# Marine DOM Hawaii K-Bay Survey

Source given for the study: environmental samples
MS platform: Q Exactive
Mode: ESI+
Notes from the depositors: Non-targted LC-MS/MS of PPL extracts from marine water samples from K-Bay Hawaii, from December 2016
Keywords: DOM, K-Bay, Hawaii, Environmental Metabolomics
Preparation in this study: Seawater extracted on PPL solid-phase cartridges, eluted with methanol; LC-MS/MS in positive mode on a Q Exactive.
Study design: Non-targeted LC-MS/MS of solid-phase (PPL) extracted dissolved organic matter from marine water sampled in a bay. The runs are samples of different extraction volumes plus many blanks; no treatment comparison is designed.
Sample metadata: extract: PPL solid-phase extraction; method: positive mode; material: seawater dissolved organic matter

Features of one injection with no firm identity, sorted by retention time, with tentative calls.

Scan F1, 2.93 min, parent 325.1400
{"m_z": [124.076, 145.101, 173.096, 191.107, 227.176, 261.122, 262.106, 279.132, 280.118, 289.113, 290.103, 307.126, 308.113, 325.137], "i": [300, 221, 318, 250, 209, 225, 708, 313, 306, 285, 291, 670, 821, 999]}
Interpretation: Reads as calcium adduct ion (CaC12H26N2O4Na+). Confidence 0.68.

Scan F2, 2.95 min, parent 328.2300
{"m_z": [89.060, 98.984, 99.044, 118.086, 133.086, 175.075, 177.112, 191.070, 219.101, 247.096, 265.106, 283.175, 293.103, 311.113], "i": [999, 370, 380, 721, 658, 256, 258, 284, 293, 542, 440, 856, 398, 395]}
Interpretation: Fragments with one fitting formula: 118.086 C5H12NO2+, 89.060 C4H9O2+. Often a marker: 89.060 (polyethylene glycol unit); isomers are possible. No formula scored well. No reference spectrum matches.

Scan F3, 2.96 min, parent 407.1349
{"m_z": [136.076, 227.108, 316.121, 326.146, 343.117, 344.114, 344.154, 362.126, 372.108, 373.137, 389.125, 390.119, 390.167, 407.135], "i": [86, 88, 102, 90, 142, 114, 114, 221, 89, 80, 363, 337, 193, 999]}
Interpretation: Precursor loses H2O to 389.125. No formula scored well. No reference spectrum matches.

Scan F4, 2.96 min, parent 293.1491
{"m_z": [110.061, 124.076, 157.102, 232.098, 247.143, 248.094, 248.129, 249.125, 261.131, 275.102, 275.138, 276.088, 276.124, 293.151], "i": [47, 67, 49, 49, 66, 63, 65, 62, 60, 62, 230, 77, 167, 999], "ann": ["C6H8NO+", "C7H10NO+", "C12H13+", "C13H14NO3+ (loss of C2H7NO)", "C14H19N2O2+ (loss of CH2O2)", "", "C14H18NO3+ (loss of CH3NO)", "C13H17N2O3+ (loss of C2H4O)", "", "", "C15H19N2O3+ (loss of H2O)", "", "C15H18NO4+ (loss of NH3)", "precursor"]}
Interpretation: C15H21N2O4+; most likely C15H20N2O4 as [M+H]+. No structure assigned. Confidence 0.84.
Candidates for C15H20N2O4 [M+H]+, with the chance of each: Bripiodionen, CC(C)C1OC(=C2C(=O)C(CC(N)=O)N=C2O)C=CC1C (0.19); Epiderstatin, CC1CC(C)C(O)=NC1=CC(=O)CC1CC(=O)N=C(O)C1 (0.12); CC1(C)CC(=O)C(=C(N)CC2CC(=O)NC(=O)C2)C(=O)C1 (0.12); CC1CC(C)C(O)=C(C(=N)CC2CC(=O)NC(=O)C2)C1=O (0.04); not listed (0.53)

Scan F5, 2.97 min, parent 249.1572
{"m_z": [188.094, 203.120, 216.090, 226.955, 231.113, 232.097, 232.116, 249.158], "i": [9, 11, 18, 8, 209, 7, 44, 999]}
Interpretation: Tentative composition C12H22N2NaO2+. Another ion of the same compound would help confirm this.

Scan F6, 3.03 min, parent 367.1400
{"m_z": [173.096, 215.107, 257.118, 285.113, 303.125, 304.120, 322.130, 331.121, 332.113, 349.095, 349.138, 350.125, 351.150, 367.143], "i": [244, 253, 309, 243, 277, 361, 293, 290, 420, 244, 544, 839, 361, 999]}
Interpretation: Likely metal adduct ion. Confidence 0.52.

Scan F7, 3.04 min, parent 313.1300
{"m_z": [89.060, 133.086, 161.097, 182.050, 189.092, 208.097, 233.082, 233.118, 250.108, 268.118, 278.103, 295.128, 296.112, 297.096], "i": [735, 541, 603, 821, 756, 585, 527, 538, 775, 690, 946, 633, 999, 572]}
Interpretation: Fragments with one fitting formula: 133.086 C6H13O3+, 89.060 C4H9O2+. Often a marker: 133.086 (polyethylene glycol unit), 89.060 (polyethylene glycol unit); isomers are possible. No formula scored well. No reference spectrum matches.

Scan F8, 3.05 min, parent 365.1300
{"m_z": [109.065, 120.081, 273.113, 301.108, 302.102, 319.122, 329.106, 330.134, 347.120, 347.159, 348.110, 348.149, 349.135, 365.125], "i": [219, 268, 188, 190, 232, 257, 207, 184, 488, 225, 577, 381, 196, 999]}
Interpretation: Precursor loses H2O to 347.120. Fragments with one fitting formula: 120.081 C8H10N+. Often a marker: 120.081 (phenylalanine immonium); isomers are possible. No formula scored well. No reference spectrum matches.
